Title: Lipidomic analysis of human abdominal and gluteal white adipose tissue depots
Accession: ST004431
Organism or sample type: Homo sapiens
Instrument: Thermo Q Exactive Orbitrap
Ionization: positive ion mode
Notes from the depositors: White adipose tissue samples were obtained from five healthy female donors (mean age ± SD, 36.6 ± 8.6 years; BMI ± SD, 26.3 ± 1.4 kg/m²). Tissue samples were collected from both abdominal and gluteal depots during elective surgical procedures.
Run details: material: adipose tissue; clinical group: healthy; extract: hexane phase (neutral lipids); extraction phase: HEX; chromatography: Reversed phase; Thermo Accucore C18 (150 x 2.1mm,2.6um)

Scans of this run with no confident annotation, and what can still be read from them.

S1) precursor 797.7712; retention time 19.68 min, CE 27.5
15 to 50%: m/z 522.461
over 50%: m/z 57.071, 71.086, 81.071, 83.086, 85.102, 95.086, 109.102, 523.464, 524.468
Fragments with one fitting formula: 109.102 C8H13+, 95.086 C7H11+, 85.102 C6H13+, 83.086 C6H11+, 81.071 C6H9+, 71.086 C5H11+. The spectrum may be mixed.

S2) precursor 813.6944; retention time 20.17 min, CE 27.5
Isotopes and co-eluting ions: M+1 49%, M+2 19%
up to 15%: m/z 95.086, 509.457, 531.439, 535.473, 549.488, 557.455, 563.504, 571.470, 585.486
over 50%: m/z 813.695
Ion formula probably C50H94NaO6+. Confidence 0.52.
Peak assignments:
  95.086 = C7H11+
  531.439 = C32H60NaO4+
  557.455 = C34H62NaO4+
  571.470 = C35H64NaO4+
  585.486 = C36H66NaO4+
  813.695 = C50H94NaO6+ (precursor)

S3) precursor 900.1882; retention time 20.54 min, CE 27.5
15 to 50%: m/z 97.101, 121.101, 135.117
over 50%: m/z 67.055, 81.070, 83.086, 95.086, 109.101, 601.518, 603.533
Fragments with one fitting formula: 109.101 C8H13+, 97.101 C7H13+, 95.086 C7H11+, 83.086 C6H11+, 81.070 C6H9+, 67.055 C5H7+. The spectrum may be mixed.

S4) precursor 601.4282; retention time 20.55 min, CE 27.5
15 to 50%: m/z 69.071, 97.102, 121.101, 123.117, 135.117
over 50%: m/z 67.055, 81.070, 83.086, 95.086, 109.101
Fragments with one fitting formula: 123.117 C9H15+, 109.101 C8H13+, 97.102 C7H13+, 95.086 C7H11+, 83.086 C6H11+, 81.070 C6H9+, 69.071 C5H9+, 67.055 C5H7+. The spectrum may be mixed.

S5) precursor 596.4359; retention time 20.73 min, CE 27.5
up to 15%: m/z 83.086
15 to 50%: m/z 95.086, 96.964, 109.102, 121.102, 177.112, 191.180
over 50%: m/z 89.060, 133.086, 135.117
Ion formula probably C30H62NO10+. Confidence 0.52.
Peak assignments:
  83.086 = C6H11+
  89.060 = C4H9O2+
  95.086 = C7H11+
  109.102 = C8H13+
  133.086 = C6H13O3+
  177.112 = C8H17O4+
  191.180 = C14H23+

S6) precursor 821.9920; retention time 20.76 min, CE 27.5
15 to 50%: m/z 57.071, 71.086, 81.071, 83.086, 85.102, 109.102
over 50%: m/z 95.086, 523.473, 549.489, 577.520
Fragments with one fitting formula: 109.102 C8H13+, 95.086 C7H11+, 85.102 C6H13+, 83.086 C6H11+, 81.071 C6H9+, 71.086 C5H11+. The spectrum may be mixed.

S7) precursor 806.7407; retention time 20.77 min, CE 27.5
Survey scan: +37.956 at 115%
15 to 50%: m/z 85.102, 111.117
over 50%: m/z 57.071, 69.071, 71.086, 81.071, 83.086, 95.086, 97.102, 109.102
Fragments with one fitting formula: 111.117 C8H15+, 109.102 C8H13+, 97.102 C7H13+, 95.086 C7H11+, 85.102 C6H13+, 83.086 C6H11+, 81.071 C6H9+, 71.086 C5H11+, 69.071 C5H9+.

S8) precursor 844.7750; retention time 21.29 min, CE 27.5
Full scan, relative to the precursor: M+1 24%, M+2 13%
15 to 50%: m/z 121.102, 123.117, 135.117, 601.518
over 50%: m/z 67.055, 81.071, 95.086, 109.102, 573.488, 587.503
Ion formula probably C54H102NO5+. This ion alone may not settle the call. Confidence 0.78.
Peak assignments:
  67.055 = C5H7+
  81.071 = C6H9+
  95.086 = C7H11+
  109.102 = C8H13+
  123.117 = C9H15+
  573.488 = C37H65O4+

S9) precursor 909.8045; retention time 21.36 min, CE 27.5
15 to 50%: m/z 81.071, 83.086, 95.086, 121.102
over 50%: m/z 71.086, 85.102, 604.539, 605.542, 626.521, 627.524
Fragments with one fitting formula: 95.086 C7H11+, 85.102 C6H13+, 83.086 C6H11+, 81.071 C6H9+, 71.086 C5H11+. The spectrum may be mixed.

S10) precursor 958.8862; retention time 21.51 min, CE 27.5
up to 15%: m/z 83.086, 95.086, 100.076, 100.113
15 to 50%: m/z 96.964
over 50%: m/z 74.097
Fragments with one fitting formula: 100.113 C6H14N+, 100.076 C5H10NO+, 95.086 C7H11+, 83.086 C6H11+, 74.097 C4H12N+.

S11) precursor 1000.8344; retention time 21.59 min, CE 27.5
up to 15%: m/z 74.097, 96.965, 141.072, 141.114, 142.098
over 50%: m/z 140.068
Ion formula probably C65H110NO6+. Much of the strong signal is not assigned to this ion.

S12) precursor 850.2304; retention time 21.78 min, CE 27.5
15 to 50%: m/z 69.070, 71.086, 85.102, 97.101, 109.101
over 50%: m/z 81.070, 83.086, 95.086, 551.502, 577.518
Fragments with one fitting formula: 109.101 C8H13+, 97.101 C7H13+, 95.086 C7H11+, 85.102 C6H13+, 83.086 C6H11+, 81.070 C6H9+, 71.086 C5H11+, 69.070 C5H9+. The spectrum may be mixed.

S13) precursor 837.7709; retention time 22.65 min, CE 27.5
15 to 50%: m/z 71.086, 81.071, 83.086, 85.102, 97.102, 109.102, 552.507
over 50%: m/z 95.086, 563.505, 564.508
Ion formula probably C52H102NO6+. The selected precursor is its M+1 isotope peak. Confidence 0.79.

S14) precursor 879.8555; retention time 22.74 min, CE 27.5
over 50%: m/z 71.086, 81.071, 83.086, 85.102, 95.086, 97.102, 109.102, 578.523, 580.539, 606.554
Fragments with one fitting formula: 109.102 C8H13+, 97.102 C7H13+, 95.086 C7H11+, 85.102 C6H13+, 83.086 C6H11+, 81.071 C6H9+, 71.086 C5H11+. The spectrum may be mixed.

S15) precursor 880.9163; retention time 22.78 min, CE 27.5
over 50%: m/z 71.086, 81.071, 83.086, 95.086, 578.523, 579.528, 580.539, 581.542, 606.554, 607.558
Fragments with one fitting formula: 95.086 C7H11+, 83.086 C6H11+, 81.071 C6H9+, 71.086 C5H11+. The spectrum may be mixed.

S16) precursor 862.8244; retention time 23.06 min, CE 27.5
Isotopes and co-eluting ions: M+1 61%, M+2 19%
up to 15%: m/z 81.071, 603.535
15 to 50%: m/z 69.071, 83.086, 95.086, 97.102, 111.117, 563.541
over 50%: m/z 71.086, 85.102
Ion formula probably C55H108NO5+.
Peak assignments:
  69.071 = C5H9+
  71.086 = C5H11+
  81.071 = C6H9+
  83.086 = C6H11+
  85.102 = C6H13+
  95.086 = C7H11+
  97.102 = C7H13+
  111.117 = C8H15+
  563.541 = C37H71O3+

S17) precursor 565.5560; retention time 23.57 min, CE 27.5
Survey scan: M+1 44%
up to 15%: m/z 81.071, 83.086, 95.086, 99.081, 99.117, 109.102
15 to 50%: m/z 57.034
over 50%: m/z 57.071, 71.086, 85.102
Fragments with one fitting formula: 109.102 C8H13+, 99.117 C7H15+, 99.081 C6H11O+, 95.086 C7H11+, 85.102 C6H13+, 83.086 C6H11+, 81.071 C6H9+, 71.086 C5H11+.

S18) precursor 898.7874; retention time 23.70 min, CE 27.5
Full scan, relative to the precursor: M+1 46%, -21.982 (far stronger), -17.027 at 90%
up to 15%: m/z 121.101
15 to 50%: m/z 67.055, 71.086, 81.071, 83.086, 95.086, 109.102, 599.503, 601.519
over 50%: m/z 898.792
Ion formula probably C55H105NNaO6+. This ion alone may not settle the call. Confidence 0.81.
Peak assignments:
  67.055 = C5H7+
  71.086 = C5H11+
  81.071 = C6H9+
  83.086 = C6H11+
  95.086 = C7H11+
  109.102 = C8H13+
  599.503 = C37H68NaO4+
  601.519 = C37H70NaO4+
  898.792 = C55H105NNaO6+ (precursor)

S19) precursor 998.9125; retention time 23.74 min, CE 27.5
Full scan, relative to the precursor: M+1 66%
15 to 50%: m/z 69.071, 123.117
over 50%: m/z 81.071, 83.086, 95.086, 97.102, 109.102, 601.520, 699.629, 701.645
The ion is C64H120NO6+. Likely class: Glycerolipids. Confidence 0.99.
Peak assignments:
  69.071 = C5H9+
  81.071 = C6H9+
  83.086 = C6H11+
  95.086 = C7H11+
  97.102 = C7H13+
  109.102 = C8H13+
  123.117 = C9H15+
  601.520 = C39H69O4+
  701.645 = C46H85O4+

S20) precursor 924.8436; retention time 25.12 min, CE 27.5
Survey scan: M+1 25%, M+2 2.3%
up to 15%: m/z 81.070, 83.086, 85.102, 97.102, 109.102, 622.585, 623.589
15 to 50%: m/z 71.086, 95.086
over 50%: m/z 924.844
Fragments with one fitting formula: 109.102 C8H13+, 97.102 C7H13+, 95.086 C7H11+, 85.102 C6H13+, 83.086 C6H11+, 81.070 C6H9+, 71.086 C5H11+.

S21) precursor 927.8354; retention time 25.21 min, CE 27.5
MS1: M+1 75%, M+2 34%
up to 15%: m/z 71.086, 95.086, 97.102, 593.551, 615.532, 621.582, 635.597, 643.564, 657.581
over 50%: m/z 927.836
Ion formula probably C58H112NaO6+.
Peak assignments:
  71.086 = C5H11+
  95.086 = C7H11+
  97.102 = C7H13+
  635.597 = C39H80NaO4+
  643.564 = C40H76NaO4+
  657.581 = C41H78NaO4+
  927.836 = C58H112NaO6+ (precursor)

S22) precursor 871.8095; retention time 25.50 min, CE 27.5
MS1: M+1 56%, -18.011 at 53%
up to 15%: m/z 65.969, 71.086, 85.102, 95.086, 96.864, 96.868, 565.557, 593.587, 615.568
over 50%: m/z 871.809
Ion formula probably C55H108NaO5+. Confidence 0.59.
Peak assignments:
  71.086 = C5H11+
  85.102 = C6H13+
  95.086 = C7H11+
  565.557 = C37H73O3+
  593.587 = C39H77O3+
  871.809 = C55H108NaO5+ (precursor)

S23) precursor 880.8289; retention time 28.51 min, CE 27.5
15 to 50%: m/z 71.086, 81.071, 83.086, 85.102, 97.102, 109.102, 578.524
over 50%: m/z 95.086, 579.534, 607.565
The ion is C55H110NO6+. Confidence 1.00. The spectrum may be mixed.
Peak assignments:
  71.086 = C5H11+
  81.071 = C6H9+
  83.086 = C6H11+
  85.102 = C6H13+
  95.086 = C7H11+
  97.102 = C7H13+
  109.102 = C8H13+

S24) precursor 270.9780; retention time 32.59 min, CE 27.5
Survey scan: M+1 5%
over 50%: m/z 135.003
Formula candidates: C5H8N2O7PS+ (76% of fragment height).

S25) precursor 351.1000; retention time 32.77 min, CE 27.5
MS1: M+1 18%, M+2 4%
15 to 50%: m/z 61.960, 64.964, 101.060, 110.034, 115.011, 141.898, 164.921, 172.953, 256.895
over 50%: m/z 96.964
Ion formula probably C19H20KO4+. This ion alone may not settle the call. Much of the strong signal is not assigned to this ion.

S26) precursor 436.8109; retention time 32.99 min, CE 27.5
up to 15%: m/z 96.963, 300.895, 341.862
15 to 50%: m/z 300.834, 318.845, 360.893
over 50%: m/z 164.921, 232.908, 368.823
Reads as inorganic or metal-containing ion. Confidence 0.80. The spectrum may be mixed.

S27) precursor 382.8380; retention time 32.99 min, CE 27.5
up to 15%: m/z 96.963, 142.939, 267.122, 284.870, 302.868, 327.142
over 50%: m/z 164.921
Reads as inorganic or metal-containing ion. Confidence 0.80. The spectrum may be mixed.

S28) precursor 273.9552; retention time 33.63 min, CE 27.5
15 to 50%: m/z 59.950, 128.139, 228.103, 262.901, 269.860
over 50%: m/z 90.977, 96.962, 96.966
Reads as inorganic or metal-containing ion. Confidence 0.65. The spectrum may be mixed.

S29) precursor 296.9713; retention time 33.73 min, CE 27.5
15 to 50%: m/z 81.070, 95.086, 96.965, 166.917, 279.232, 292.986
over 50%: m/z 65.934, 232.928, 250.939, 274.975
Fragments with one fitting formula: 95.086 C7H11+, 81.070 C6H9+. The spectrum may be mixed.

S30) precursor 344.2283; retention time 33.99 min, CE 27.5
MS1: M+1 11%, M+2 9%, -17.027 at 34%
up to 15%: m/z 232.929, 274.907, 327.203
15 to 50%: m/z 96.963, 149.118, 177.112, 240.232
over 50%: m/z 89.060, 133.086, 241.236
Tentatively heptaethylene glycol, OCCOCCOCCOCCOCCOCCOCCO (C14H30O8, [M+NH4]+). Likely class: Organooxygen compounds. Confidence 0.60.
Candidates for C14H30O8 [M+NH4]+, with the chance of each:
  heptaethylene glycol, OCCOCCOCCOCCOCCOCCOCCO: 0.60
  other: 0.40
Peak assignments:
  89.060 = C4H9O2+
  133.086 = C6H13O3+
  149.118 = C7H17O3+
  177.112 = C8H17O4+
  327.203 = C14H31O8+ loss of NH3

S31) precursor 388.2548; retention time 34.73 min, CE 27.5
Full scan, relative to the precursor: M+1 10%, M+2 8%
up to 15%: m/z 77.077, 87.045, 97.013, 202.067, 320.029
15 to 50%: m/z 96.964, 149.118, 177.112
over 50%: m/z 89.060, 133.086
[M+NH4]+ of C16H34O9, probably Octaethylene glycol, OCCOCCOCCOCCOCCOCCOCCOCCO. Confidence 0.87.
Candidates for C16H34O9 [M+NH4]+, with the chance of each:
  Octaethylene glycol, OCCOCCOCCOCCOCCOCCOCCOCCO: 0.87
  other: 0.13
Peak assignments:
  87.045 = C4H7O2+
  89.060 = C4H9O2+ (*CCOCCO)
  97.013 = CH5O5+
  133.086 = C6H13O3+ (*CCOCCOCCO)
  149.118 = C7H17O3+
  177.112 = C8H17O4+ (*CCOCCOCCOCCO)
